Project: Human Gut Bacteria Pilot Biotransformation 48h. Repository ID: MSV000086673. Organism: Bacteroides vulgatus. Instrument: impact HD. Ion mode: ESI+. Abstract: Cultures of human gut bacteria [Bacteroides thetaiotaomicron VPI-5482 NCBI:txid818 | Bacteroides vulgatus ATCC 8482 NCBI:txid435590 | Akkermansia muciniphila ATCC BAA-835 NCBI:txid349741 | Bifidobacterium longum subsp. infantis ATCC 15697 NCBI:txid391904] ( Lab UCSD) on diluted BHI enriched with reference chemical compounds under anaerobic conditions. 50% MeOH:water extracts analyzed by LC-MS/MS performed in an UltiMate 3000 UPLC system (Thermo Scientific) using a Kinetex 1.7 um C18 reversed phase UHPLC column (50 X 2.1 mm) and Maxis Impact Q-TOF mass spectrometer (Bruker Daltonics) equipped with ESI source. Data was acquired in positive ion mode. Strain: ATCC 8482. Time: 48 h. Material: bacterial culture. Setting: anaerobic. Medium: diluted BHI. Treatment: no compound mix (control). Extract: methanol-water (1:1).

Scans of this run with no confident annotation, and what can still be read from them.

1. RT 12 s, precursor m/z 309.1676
MID (10-40%): 112.1118 [C7H14N+]	216.1243 [C10H18NO4+]	255.1355	212.1295 [C11H18NO3+]	194.1186 [C11H16NO2+]	210.1142	147.1130 [C6H15N2O2+ (*NCCCCC(N)C(=O)O)]	226.1264	228.1252	164.1077 [C10H14NO+]	82.0660 [C5H8N+]	256.1197	98.0974 [C6H12N+]	142.0877	129.1021 [C6H13N2O+]	180.1013 [C10H14NO2+]	246.1335 [C11H20NO5+]
HIGH (above 40% of base peak): 225.1238 [C11H17N2O3+]	84.0815 [C5H10N+]	130.0866 [C6H12NO2+ (*CCCCC(N)C(=O)O)]	128.0707 [C6H10NO2+]	273.1454 [C12H21N2O5+]
ID: [M+H]+ of C12H24N2O7, probably fructosyl-lysine, NC(CCCCNCC(=O)C(O)C(O)C(O)CO)C(=O)O. Likely class: Carboxylic acids and derivatives. (p = 0.78).
Chance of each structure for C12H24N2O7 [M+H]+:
  fructosyl-lysine, NC(CCCCNCC(=O)C(O)C(O)C(O)CO)C(=O)O (0.78)
  other (0.22)

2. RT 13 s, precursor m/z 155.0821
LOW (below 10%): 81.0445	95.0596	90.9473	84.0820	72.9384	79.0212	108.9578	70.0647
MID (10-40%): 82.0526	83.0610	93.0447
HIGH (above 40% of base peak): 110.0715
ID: Ion formula C7H11N2O2+; adduct and structure open.

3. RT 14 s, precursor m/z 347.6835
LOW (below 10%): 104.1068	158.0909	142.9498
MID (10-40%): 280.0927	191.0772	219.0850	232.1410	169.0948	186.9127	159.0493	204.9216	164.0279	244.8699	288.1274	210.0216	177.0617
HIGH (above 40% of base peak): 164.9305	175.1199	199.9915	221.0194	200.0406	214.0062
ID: Small ions: 104.1068 C5H14NO+. Formula: undetermined. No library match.

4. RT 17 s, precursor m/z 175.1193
LOW (below 10%): 175.1199 [precursor]	101.0041	116.0059	86.0043	113.0748	125.0108	60.0572	104.0133	68.0500	157.0624	131.1033	72.0800	98.0590	84.0416	71.0723	109.9888	77.9918	88.0776
MID (10-40%): 116.0717 [C5H10NO2+ (*CCCC(N)C(=O)O)]	130.0975 [C5H12N3O+]	95.0095
HIGH (above 40% of base peak): 70.0660 [C4H8N+]
ID: [M+H]+ of C6H14N4O2, probably Arginine, NC(N)=NCCCC(N)C(=O)O. Likely class: Carboxylic acids and derivatives. (p = 0.82).
Chance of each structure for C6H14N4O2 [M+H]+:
  Arginine, NC(N)=NCCCC(N)C(=O)O (0.82)
  other (0.18)

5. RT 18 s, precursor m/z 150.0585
LOW (below 10%): 85.0284 [C4H5O2+]	104.9995	74.0610 [C3H8NO+]	63.0084	85.0484	90.0365	134.0588	88.0314	75.0245	70.9951	77.0065	58.9967	74.9896	85.0835	103.0558
MID (10-40%): 74.0249	133.0319 [C5H9O2S+]	102.0552 [C4H8NO2+]	104.0531 [C4H10NS+]
HIGH (above 40% of base peak): 61.0123	84.0454 [C4H6NO+]	87.0269 [C4H7S+]
ID: Methionine, CSCCC(N)C(=O)O; C5H11NO2S, [M+H]+. No standard was run. Likely class: Carboxylic acids and derivatives. (p = 0.96).
Chance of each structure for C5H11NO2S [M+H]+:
  Methionine, CSCCC(N)C(=O)O (0.96)
  other (0.04)

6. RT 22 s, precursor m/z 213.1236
LOW (below 10%): 116.0703 [C5H10NO2+]	166.0982	134.1077	71.0695	98.0623	195.0757	137.0453	81.0185	138.1025	79.0213	153.0651	100.0743	126.0752	213.1226 [precursor]	88.1010	110.0714
MID (10-40%): 133.1048	125.0708 [C6H9N2O+]
HIGH (above 40% of base peak): 70.0659 [C4H8N+]	86.0970 [C5H12N+]	87.1000	132.1020 [C6H14NO2+]
ID: Tentatively Pro-Pro, O=C(O)C1CCCN1C(=O)C1CCCN1 or a related isomer (C10H16N2O3, [M+H]+). Likely class: Carboxylic acids and derivatives. (p = 0.54).
Chance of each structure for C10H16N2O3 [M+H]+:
  Pro-Pro, O=C(O)C1CCCN1C(=O)C1CCCN1 (0.54)
  other (0.46)

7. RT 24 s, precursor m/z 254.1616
LOW (below 10%): 254.1614 [precursor]	196.1166	98.0600 [C5H8NO+]	194.1293 [C10H16N3O+]	70.0662	122.0964	154.0738	168.1210	126.0742	237.1348
MID (10-40%): 167.1183 [C9H15N2O+]	125.0710 [C6H9N2O+]
HIGH (above 40% of base peak): 195.1132 [C10H15N2O2+]
ID: Tentatively Verpacamide A, NC(N)=NCCCC1NC(=O)C2CCCN2C1=O or a related isomer (C11H19N5O2, [M+H]+). Likely class: Carboxylic acids and derivatives. (p = 0.68).
Chance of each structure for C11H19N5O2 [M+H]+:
  Verpacamide A, NC(N)=NCCCC1NC(=O)C2CCCN2C1=O (0.68)
  other (0.32)

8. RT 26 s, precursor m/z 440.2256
LOW (below 10%): 175.1190 [C6H15N4O2+]	116.0714 [C5H10NO2+]	140.0824 [C6H10N3O+]	110.0722 [C5H8N3+]	398.2023	155.0840	129.1032 [C6H13N2O+]	213.1239 [C10H17N2O3+]	312.1675 [C13H22N5O4+]	169.0589	272.1691	115.0863 [C5H11N2O+]	127.0867 [C6H11N2O+]	256.1489	212.1411	266.1185
MID (10-40%): 255.1461 [C11H19N4O3+]	70.0659 [C4H8N+]	158.0926 [C6H12N3O2+]	215.1407	136.0759 [C8H10NO+]
HIGH (above 40% of base peak): 440.2253 [precursor]
ID: Likely formula C18H29N7O6 ([M+H]+, ion C18H30N7O6+). (p = 0.84).
Chance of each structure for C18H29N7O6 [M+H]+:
  N=C(N)NCCCC(NC(=O)C1CCCN1C(=O)CNC(=O)C1CCC(=O)N1)C(=O)O (in silico) (0.12)
  other (0.88)

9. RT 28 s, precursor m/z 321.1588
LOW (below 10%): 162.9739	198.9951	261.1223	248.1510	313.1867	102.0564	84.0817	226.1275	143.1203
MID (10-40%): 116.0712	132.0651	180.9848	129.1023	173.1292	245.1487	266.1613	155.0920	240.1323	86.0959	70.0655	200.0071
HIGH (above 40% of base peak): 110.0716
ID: Small ions: 173.1292 C8H17N2O2+, 129.1023 C6H13N2O+, 116.0712 C5H10NO2+, 110.0716 C5H8N3+, 70.0655 C4H8N+. Commonly read as 110.0716 (histidine immonium), though other structures fit. Formula: undetermined. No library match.

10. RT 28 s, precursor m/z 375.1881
MID (10-40%): 341.1696	183.1125 [C9H15N2O2+]	129.1023 [C6H13N2O+]	195.0770 [C9H11N2O3+]	150.0910 [C9H12NO+]	86.0964 [C5H12N+]	130.0494 [C5H8NO3+]	213.0867 [C9H13N2O4+]	229.1182 [C10H17N2O4+]	116.0705 [C5H10NO2+]	102.0556 [C4H8NO2+]	118.0859 [C5H12NO2+]	101.0716 [C4H9N2O+]	240.0980 [C10H14N3O4+]	357.1764 [C15H25N4O6+]	129.0660 [C5H9N2O2+]
HIGH (above 40% of base peak): 216.1243 [C10H18NO4+]	293.1502	84.0451 [C4H6NO+]	212.1035 [C9H14N3O3+]	167.0826 [C8H11N2O2+]	198.1128 [C10H16NO3+]
ID: Likely formula C15H26N4O7 ([M+H]+, ion C15H27N4O7+). (p = 0.98).
Chance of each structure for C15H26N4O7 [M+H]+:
  Gln-Glu-Val, CC(C)C(NC(=O)C(CCC(=O)O)NC(=O)C(N)CCC(N)=O)C(=O)O (0.09)
  Glu-Gln-Val, CC(C)C(NC(=O)C(CCC(N)=O)NC(=O)C(N)CCC(=O)O)C(=O)O (0.04)
  other (0.87)

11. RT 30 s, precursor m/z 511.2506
LOW (below 10%): 70.0659 [C4H8N+]	128.0887	358.1804	250.1171	455.2251 [C19H31N6O7+]	166.0870 [C9H12NO2+]	171.0748	120.0813 [C8H10N+]	230.1402 [C12H16N5+]	228.0975 [C9H14N3O4+]	493.2425 [C22H33N6O7+]	188.1097
MID (10-40%): 357.1765 [C15H25N4O6+]	511.2529 [precursor]	454.2291 [C20H32N5O7+]	268.1311 [C14H20O5+•]	325.1514 [C14H21N4O5+]	244.1302 [C10H18N3O4+]	156.0845
HIGH (above 40% of base peak): 127.0867 [C6H11N2O+]	155.0819 [C7H11N2O2+]	187.1079 [C8H15N2O3+]
ID: Tentatively CC(NC(=O)C1CCCN1C(=O)CNC(=O)C1CC(O)CN1C(=O)C1CCCN1C(=O)CN)C(=O)O or a related isomer (C22H34N6O8, [M+H]+). Likely class: Polypeptides. (p = 0.61).
Chance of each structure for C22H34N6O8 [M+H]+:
  CC(NC(=O)C1CCCN1C(=O)CNC(=O)C1CC(O)CN1C(=O)C1CCCN1C(=O)CN)C(=O)O (0.61)
  other (0.39)

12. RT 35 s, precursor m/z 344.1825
LOW (below 10%): 70.0657 [C4H8N+]	181.0976 [C9H13N2O2+]	228.1065	209.0916 [C10H13N2O3+]	202.1265	117.0736	230.1158	156.1026	129.1036	183.1133	245.1146	138.0916	187.1062	86.0966	84.0815
MID (10-40%): 102.0551 [C4H8NO2+]	72.0816 [C4H10N+]	84.0451 [C4H6NO+]	229.1191 [C10H17N2O4+]
HIGH (above 40% of base peak): 116.0706 [C5H10NO2+]	201.1239 [C9H17N2O3+]	227.1029 [C10H15N2O4+]
ID: Tentatively Glu-Val-Pro, CC(C)C(NC(=O)C(N)CCC(=O)O)C(=O)N1CCCC1C(=O)O or a related isomer (C15H25N3O6, [M+H]+). Likely class: Carboxylic acids and derivatives. (p = 0.57).
Chance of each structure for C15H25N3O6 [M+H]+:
  Glu-Val-Pro, CC(C)C(NC(=O)C(N)CCC(=O)O)C(=O)N1CCCC1C(=O)O (0.57)
  other (0.43)

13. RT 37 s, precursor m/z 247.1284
LOW (below 10%): 86.0977	181.0974 [C9H13N2O2+]	70.0657 [C4H8N+]	141.1026	169.0974	141.0150	125.0706	183.1144	86.0606	107.0499	129.1053	186.9276	132.0537	108.0523	110.0242
MID (10-40%): 116.0707 [C5H10NO2+]	103.0541 [C8H7+]	166.0869 [C9H12NO2+]	104.0560	167.0904
HIGH (above 40% of base peak): 120.0808 [C8H10N+]	121.0837
ID: Tentatively aspartylleucine, CC(C)CC(NC(=O)C(N)CC(=O)O)C(=O)O or a related isomer (C10H18N2O5, [M+H]+). Likely class: Carboxylic acids and derivatives. (p = 0.51).
Chance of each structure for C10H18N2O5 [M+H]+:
  aspartylleucine, CC(C)CC(NC(=O)C(N)CC(=O)O)C(=O)O (0.24)
  other (0.76)

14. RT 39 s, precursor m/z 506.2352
MID (10-40%): 309.1448 [C15H21N2O5+]	150.0910 [C9H12NO+]	116.0712 [C5H10NO2+]	225.1255 [C14H15N3+•]	234.1339 [C10H20NO5+]	246.0971 [C10H16NO6+]	245.0775 [C9H13N2O6+]	280.1393	215.1400 [C10H19N2O3+]	308.1322	244.0944 [C11H16O6+•]	337.1392	198.1150 [C13H14N2+•]	230.1372	355.1516 [C16H23N2O7+]	345.1650	452.2025 [C21H30N3O8+]	281.1498 [C14H21N2O4+]
HIGH (above 40% of base peak): 279.1352 [C14H19N2O4+]	216.1234 [C10H18NO4+]	307.1295	422.1930 [C20H28N3O7+]
ID: Likely formula C21H35N3O11 ([M+H]+, ion C21H36N3O11+). (p = 0.74).
Chance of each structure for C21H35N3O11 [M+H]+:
  CC(C)C(NCC(=O)C(O)C(O)C(O)CO)C(=O)NC(CCC(=O)O)C(=O)N1CCCC1C(=O)O (in silico) (0.13)
  other (0.87)

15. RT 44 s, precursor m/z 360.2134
LOW (below 10%): 136.0760 [C8H10NO+]	86.0590	70.0659 [C4H8N+]	116.0728	84.0820	183.1508	102.0548 [C4H8NO2+]	143.1161	213.1594 [C11H21N2O2+]	137.0789	87.0991	84.0448 [C4H6NO+]	245.1316	175.1171	159.0785
MID (10-40%): 247.1286 [C10H19N2O5+]	72.0814 [C4H10N+]	129.1018 [C6H13N2O+]	130.0496 [C5H8NO3+]
HIGH (above 40% of base peak): 86.0969 [C5H12N+]	185.1654 [C10H21N2O+]	148.0609 [C5H10NO4+]
ID: Tentatively Ile-Val-Glu, CCC(C)C(N)C(=O)NC(C(=O)NC(CCC(=O)O)C(=O)O)C(C)C or a related isomer (C16H29N3O6, [M+H]+). (p = 0.51).
Chance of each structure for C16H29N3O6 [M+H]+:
  Leu-Val-Glu, CC(C)CC(N)C(=O)NC(C(=O)NC(CCC(=O)O)C(=O)O)C(C)C (0.18)
  Ile-Val-Glu, CCC(C)C(N)C(=O)NC(C(=O)NC(CCC(=O)O)C(=O)O)C(C)C (0.09)
  Val-Leu-Glu, CC(C)CC(NC(=O)C(N)C(C)C)C(=O)NC(CCC(=O)O)C(=O)O (0.04)
  other (0.69)

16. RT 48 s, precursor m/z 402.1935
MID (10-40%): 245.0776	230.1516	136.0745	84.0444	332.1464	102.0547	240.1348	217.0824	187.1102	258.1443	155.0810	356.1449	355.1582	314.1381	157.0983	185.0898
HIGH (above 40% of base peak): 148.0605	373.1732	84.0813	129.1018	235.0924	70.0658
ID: Small ions: 148.0605 C5H10NO4+, 102.0547 C4H8NO2+, 84.0813 C5H10N+, 84.0444 C4H6NO+. Commonly read as 84.0813 (lysine or pipecolate immonium), 84.0444 (glutamate or glutamine fragment), though other structures fit. Formula: undetermined. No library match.

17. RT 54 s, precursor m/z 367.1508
LOW (below 10%): 116.0720	170.0594 [C11H8NO+]	120.0801 [C8H10N+]	147.0633	172.0606 [C7H10NO4+]	276.1199	111.0745	206.1294
MID (10-40%): 146.0602 [C9H8NO+]	156.0797	229.0985 [C13H13N2O2+]	251.1520 [C14H21NO3+•]	130.0662 [C9H8N+]	144.0814 [C10H10N+]	332.1125 [C17H18NO6+]	218.0668 [C8H12NO6+]	132.0807 [C9H10N+]	258.1129 [C15H16NO3+]
HIGH (above 40% of base peak): 110.0717	223.1557	188.0713 [C11H10NO2+]	178.1348 [C12H18O+•]
ID: Ion formula C17H23N2O7+; adduct and structure open. (p = 0.98)

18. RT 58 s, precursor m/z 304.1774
LOW (below 10%): 113.0697
MID (10-40%): 120.0804 [C8H10N+]	116.0702 [C5H10NO2+]	86.0963 [C5H12N+]	304.1793 [precursor]	183.1129 [C9H15N2O2+]	98.0614	129.1016 [C6H13N2O+]	175.0873 [C10H11N2O+]	70.0663	84.0445 [C4H6NO+]	200.1066 [C13H14NO+]	110.0707 [C5H8N3+]	246.1294	118.0874 [C5H12NO2+]	165.0064	229.1548	247.1348	72.0798	91.0547 [C7H7+]
HIGH (above 40% of base peak): 245.1283 [C14H17N2O2+]	217.1331 [C13H17N2O+]
ID: Likely N=C(N)NCCCC1NC(=O)C(Cc2ccccc2)NC1=O or a close isomer (C15H21N5O2, [M+H]+). Likely class: Carboxylic acids and derivatives. (p = 0.72).
Chance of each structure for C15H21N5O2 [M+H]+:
  N=C(N)NCCCC1NC(=O)C(Cc2ccccc2)NC1=O (0.72)
  other (0.28)

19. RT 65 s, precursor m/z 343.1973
LOW (below 10%): 285.1439	240.1437	153.0655 [C7H9N2O2+]	86.0957 [C5H12N+]	110.0239 [C5H4NO2+]	178.0509 [C9H8NO3+]	310.1461	150.0546 [C8H8NO2+]	263.1435	326.1643	220.1455 [C12H18N3O+]
MID (10-40%): 70.0662 [C4H8N+]	125.0715 [C6H9N2O+]	155.0812 [C7H11N2O2+]	267.1341 [C13H19N2O4+]	284.1409	130.0656 [C9H8N+]	184.1070	195.0780
HIGH (above 40% of base peak): 239.1397 [C12H19N2O3+]	309.1461	229.1556 [C11H21N2O3+]
ID: Likely formula C15H26N4O5 ([M+H]+, ion C15H27N4O5+). (p = 0.77)

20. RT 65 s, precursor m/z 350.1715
LOW (below 10%): 70.0661 [C4H8N+]	253.0949	86.0973 [C5H12N+]	137.0787	119.0511	157.1001	213.9449	150.9498	120.0835	181.1077	168.9610	185.9638	84.0818	215.9540	129.1013	215.1433	303.1843	273.9518
MID (10-40%): 116.0702 [C5H10NO2+]	207.1133 [C11H15N2O2+]	110.0715 [C5H8N3+]
HIGH (above 40% of base peak): 136.0756 [C8H10NO+]
ID: Tentatively Ala-Tyr-Pro, CC(N)C(=O)NC(Cc1ccc(O)cc1)C(=O)N1CCCC1C(=O)O or a related isomer (C17H23N3O5, [M+H]+). Likely class: Carboxylic acids and derivatives. (p = 0.52).
Chance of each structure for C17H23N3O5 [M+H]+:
  Ala-Tyr-Pro, CC(N)C(=O)NC(Cc1ccc(O)cc1)C(=O)N1CCCC1C(=O)O (0.27)
  Tyr-Ala-Pro, CC(NC(=O)C(N)Cc1ccc(O)cc1)C(=O)N1CCCC1C(=O)O (0.14)
  other (0.59)

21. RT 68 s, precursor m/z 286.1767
LOW (below 10%): 132.0810 [C9H10N+]	155.0829	173.0918 [C7H13N2O3+]	209.0094	160.0942	167.0113	171.0622	139.0153	133.0840
MID (10-40%): 116.0719	229.1535	110.0724 [C5H8N3+]	188.0703	146.0594 [C9H8NO+]	147.0618	143.1191 [C7H15N2O+]	145.0855 [C7H13O3+]	86.0962 [C5H12N+]	118.0645 [C8H8N+]
HIGH (above 40% of base peak): 70.0659 [C4H8N+]	127.0865 [C6H11N2O+]	189.0742
ID: Likely formula C13H23N3O4 ([M+H]+, ion C13H24N3O4+). This scan alone may not settle the call. (p = 0.92).
Chance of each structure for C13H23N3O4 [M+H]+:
  Gly-Pro-Ile, CCC(C)C(NC(=O)C1CCCN1C(=O)CN)C(=O)O (0.22)
  Gly-Pro-Leu, CC(C)CC(NC(=O)C1CCCN1C(=O)CN)C(=O)O (0.05)
  other (0.73)

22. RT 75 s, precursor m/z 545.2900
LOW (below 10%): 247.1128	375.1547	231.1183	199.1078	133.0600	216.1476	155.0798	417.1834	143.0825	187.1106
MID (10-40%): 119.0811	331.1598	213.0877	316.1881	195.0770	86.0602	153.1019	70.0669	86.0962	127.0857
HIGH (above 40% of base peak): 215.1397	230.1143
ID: Small ions: 86.0962 C5H12N+, 86.0602 C4H8NO+. Formula: undetermined. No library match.
